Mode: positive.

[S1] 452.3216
Major [>25%]: [89.060 [C4H9O2+]	145.122 [C8H17O2+ (piece *CCOCCOCCCC)]	155.070 [C8H11O3+]	163.133 [C8H19O3+ (piece *OCCOCCOCCCC)]	217.107 [C10H17O5+]	255.158	317.195]
Minor [<25%]: [83.085 [C6H11+]	101.096 [C6H13O+ (piece *CCOCCCC)]	107.070 [C4H11O3+]	111.044 [C6H7O2+]	153.060	157.086 [C8H13O3+]	173.081 [C8H13O4+]	261.133	273.169	360.195	435.295	442.102]
Best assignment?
[M+NH4]+ of C22H42O8, probably Bis[2-(2-butoxyethoxy)ethyl] hexandioate, CCCCOCCOCCOC(=O)CCCCC(=O)OCCOCCOCCCC. tR 620 s.
Ranked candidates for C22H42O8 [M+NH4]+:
Bis[2-(2-butoxyethoxy)ethyl] hexandioate, CCCCOCCOCCOC(=O)CCCCC(=O)OCCOCCOCCCC, p=70%
bis[2-(2-butoxyethoxy)ethyl] 2-propylpropanedioate, CCCCOCCOCCOC(=O)C(CCC)C(=O)OCCOCCOCCCC, p=3%
none of these, p=27%

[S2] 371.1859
Major [>25%]: [243.103 [C15H15O3+]	371.184 [C22H27O5+ precursor]]
Minor [<25%]: [78.974	95.086	105.070	106.053	129.852	130.977	133.101	145.101	149.096	151.073	152.933	161.096	185.043	200.048 [C12H8O3+•]	209.132	259.060 [C14H11O5+]	282.277]
Best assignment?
Tentative composition C22H27O5+. A better scan would help confirm this. tR 620 s.

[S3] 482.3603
Major [>25%]: [104.107 [C5H14NO+]]
Minor [<25%]: [86.097 [C5H12N+]	125.000 [C2H6O4P+]	184.073 [C5H15NO4P+]	482.361 [C24H53NO6P+ precursor]]
Best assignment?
Probably LPC O-16:0, C24H52NO6P, as [M+H]+. tR 623 s.

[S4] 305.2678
Major [>25%]: [83.086 [C6H11+]	85.101 [C6H13+]	90.977	91.054 [C7H7+]	92.057	125.133 [C9H17+]	133.101 [C10H13+]	185.190 [C12H25O+]	213.240	243.231 [C15H31O2+ (loss of C2H6O2)]	287.200]
Minor [<25%]: [79.903	80.050	86.019	89.060	95.086 [C7H11+]	103.075 [C5H11O2+]	117.091 [C6H13O2+]	119.086 [C9H11+]	121.101 [C9H13+]	129.127 [C8H17O+]	145.103	149.097	179.127 [C8H19O4+]	212.238	273.187]
What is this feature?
Tentatively 2-[2-(2-undecoxyethoxy)ethoxy]ethanol, CCCCCCCCCCCOCCOCCOCCO or a related isomer (C17H36O4, [M+H]+). A better scan would help confirm this. tR 624 s.
Ranked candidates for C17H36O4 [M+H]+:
2-[2-(2-undecoxyethoxy)ethoxy]ethanol, CCCCCCCCCCCOCCOCCOCCO, p=56%
none of these, p=44%

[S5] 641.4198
Major [>25%]: [93.070 [C7H9+]	105.070 [C8H9+]	107.086 [C8H11+]	119.086 [C9H11+]	121.101 [C9H13+]	131.085 [C10H11+]	133.101 [C10H13+]	143.086 [C11H11+]	145.101 [C11H13+]	147.080 [C10H11O+]	149.096 [C10H13O+]	151.075 [C9H11O2+]	157.101 [C12H13+]	159.117 [C12H15+]	165.091 [C10H13O2+]	169.101 [C13H13+]	171.117 [C13H15+]	183.117 [C14H15+]	195.117 [C15H15+]	197.132 [C15H17+]	203.143 [C14H19O+]	209.133 [C16H17+]	215.143 [C15H19O+]	221.153 [C14H21O2+]	549.357 [C35H49O5+ (loss of C7H8)]	641.420 [C42H57O5+ precursor]]
Minor [<25%]: [185.132 [C14H17+]	223.148 [C17H19+]]
Annotation?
Composition C42H57O5+; not identified further. Likely class: Prenol lipids. tR 625 s.
Ranked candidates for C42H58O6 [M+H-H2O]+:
Fucoxanthin, CC(=O)OC1CC(C)(C)C(=C=CC(C)=CC=CC(C)=CC=CC=C(C)C=CC=C(C)C(=O)CC23OC2(C)CC(O)CC3(C)C)C(C)(O)C1, p=23%
none of these, p=77%

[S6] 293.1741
Major [>25%]: [181.050 [C9H9O4+]	209.117 [C12H17O3+ (loss of C5H8O)]	237.112 [C13H17O4+ (loss of C4H8)]	293.174 [C17H25O4+ precursor]]
Minor [<25%]: [83.049	97.065	107.086	111.044 [C6H7O2+]	111.080	125.023	125.060	129.055	135.044	139.039	149.024	149.096	149.133	153.055 [C8H9O3+]	159.080	163.039 [C9H7O3+]	163.112	173.096	177.091	181.122	191.107 [C12H15O2+]	195.101 [C11H15O3+ (loss of C6H10O)]	219.102 [C13H15O3+ (loss of C4H10O)]	251.128]
Which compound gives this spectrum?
C17H25O4+; most likely C17H24O4 as [M+H]+. No structure assigned. tR 626 s.

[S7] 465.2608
Major [>25%]: [155.010 [C3H8O5P+]	311.257 [C19H35O3+]]
Minor [<25%]: [79.054	81.070 [C6H9+]	83.086 [C6H11+]	93.070	95.086 [C7H11+]	97.065	97.101 [C7H13+]	98.984 [H4O4P+]	107.086	109.101	111.117	121.101 [C9H13+]	123.117	129.054	135.117	137.000 [C3H6O4P+]	211.036	219.211	229.047	237.221 [C16H29O+]	447.250 [C22H40O7P+ (loss of H2O)]	447.348	465.259 [C22H42O8P+ precursor]]
Annotation?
Tentative composition C22H42O8P+. tR 629 s.

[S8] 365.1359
Major [>25%]: [365.136 [C20H22NaO5+ precursor]]
Minor [<25%]: [81.070 [C6H9+]	93.069 [C7H9+]	107.086 [C8H11+]	109.102 [C8H13+]	118.986	121.102 [C9H13+]	131.085 [C10H11+]	133.102 [C10H13+]	175.111 [C12H15O+]	253.713]
Best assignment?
Tentative composition C20H22NaO5+. tR 630 s.

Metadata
Source given for the study: environmental samples
Acquired on: Q Exactive
Material: seawater dissolved organic matter
Extract: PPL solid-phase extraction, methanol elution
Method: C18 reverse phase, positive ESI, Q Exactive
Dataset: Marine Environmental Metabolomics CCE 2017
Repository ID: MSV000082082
